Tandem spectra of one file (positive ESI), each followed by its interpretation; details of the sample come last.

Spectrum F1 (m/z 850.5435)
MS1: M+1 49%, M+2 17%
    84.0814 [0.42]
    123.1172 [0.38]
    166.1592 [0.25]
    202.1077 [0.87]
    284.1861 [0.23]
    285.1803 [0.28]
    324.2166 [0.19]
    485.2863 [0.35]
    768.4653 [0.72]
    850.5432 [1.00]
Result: Fragments with one fitting formula: 166.1592 C11H20N+, 123.1172 C9H15+, 84.0814 C5H10N+. Formula: undetermined. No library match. Eluted at 1.8 min.

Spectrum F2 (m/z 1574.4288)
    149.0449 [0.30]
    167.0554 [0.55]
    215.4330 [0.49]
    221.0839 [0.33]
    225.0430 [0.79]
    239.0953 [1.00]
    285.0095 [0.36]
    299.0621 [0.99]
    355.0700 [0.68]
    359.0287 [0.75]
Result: Likely siloxane background ion. Eluted at 1.9 min.

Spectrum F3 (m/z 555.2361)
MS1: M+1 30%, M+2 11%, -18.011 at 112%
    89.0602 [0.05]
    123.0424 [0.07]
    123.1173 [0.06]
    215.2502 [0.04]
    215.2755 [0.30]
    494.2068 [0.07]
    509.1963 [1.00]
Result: Losses from the precursor: C2H6O to 509.1963. Fragments with one fitting formula: 123.1173 C9H15+, 89.0602 C4H9O2+. Formula: undetermined. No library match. Eluted at 1.9 min.

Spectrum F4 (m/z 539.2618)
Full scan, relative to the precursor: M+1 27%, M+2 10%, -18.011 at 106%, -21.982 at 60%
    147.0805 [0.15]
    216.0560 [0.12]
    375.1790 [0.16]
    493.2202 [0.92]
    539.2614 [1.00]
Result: Likely formula C29H40O8 ([M+Na]+, ion C29H40NaO8+). A better scan would help confirm this. Eluted at 1.9 min.
Peak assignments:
- 539.2614 C29H40NaO8+ (precursor)
- 493.2202 C27H34NaO7+ (C2H6O lost)
- 375.1790 C19H28NaO6+
- 216.0560 C14H9NaO+•
- 147.0805 C10H11O+

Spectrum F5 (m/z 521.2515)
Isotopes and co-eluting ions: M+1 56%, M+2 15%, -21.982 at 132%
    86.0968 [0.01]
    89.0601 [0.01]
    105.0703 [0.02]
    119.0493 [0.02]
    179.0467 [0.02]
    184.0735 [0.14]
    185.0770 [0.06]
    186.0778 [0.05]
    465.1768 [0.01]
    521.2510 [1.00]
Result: Fragments with one fitting formula: 105.0703 C8H9+, 89.0601 C4H9O2+, 86.0968 C5H12N+. Formula: undetermined. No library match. Eluted at 1.9 min.

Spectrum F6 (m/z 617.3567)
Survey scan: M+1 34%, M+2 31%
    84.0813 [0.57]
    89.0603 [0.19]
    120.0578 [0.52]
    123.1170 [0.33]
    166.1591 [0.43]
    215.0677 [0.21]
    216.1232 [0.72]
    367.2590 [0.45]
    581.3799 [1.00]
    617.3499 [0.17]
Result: Losses from the precursor: HCl to 581.3799. Fragments with one fitting formula: 166.1591 C11H20N+, 123.1170 C9H15+, 89.0603 C4H9O2+, 84.0813 C5H10N+. Formula: undetermined. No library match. Eluted at 1.9 min.

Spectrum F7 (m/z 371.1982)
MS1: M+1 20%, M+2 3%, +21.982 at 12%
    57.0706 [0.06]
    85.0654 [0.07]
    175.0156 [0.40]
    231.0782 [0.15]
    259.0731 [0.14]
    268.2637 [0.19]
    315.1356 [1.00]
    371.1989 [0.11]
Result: Ion formula probably C21H32KO3+. Another ion of the same compound would help confirm this. Eluted at 1.9 min.
Peak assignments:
- 371.1989 C21H32KO3+ (precursor)
- 315.1356 C17H24KO3+ (C4H8 lost)
- 259.0731 C13H16KO3+
- 231.0782 C12H16KO2+
- 175.0156 C8H8KO2+
- 85.0654 C5H9O+
- 57.0706 C4H9+

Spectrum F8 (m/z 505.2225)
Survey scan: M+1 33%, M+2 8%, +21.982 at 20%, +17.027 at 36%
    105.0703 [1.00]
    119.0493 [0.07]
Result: Fragments with one fitting formula: 105.0703 C8H9+. Candidate ion formulas, none certain: C22H37N2O9S+ 0.41. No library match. Eluted at 1.9 min.

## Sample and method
Organism: Danio rerio
Instrument: Thermo Q Exactive HF-X Orbitrap
Preparation in this study: Whole zebrafish (4 weeks) homogenized in MTBE/methanol/water; upper phase dried, reconstituted in IPA. Reversed-phase C18 UPLC, Q Exactive, positive/negative switching, data-dependent MS/MS; LipidSearch.
Study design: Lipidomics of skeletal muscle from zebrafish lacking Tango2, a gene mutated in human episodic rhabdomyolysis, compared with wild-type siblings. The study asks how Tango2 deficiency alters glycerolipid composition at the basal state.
Sample metadata: time: 4 weeks; material: muscle; method: reversed phase C18, positive/negative switching, lipidomics; genotype: wild type
Data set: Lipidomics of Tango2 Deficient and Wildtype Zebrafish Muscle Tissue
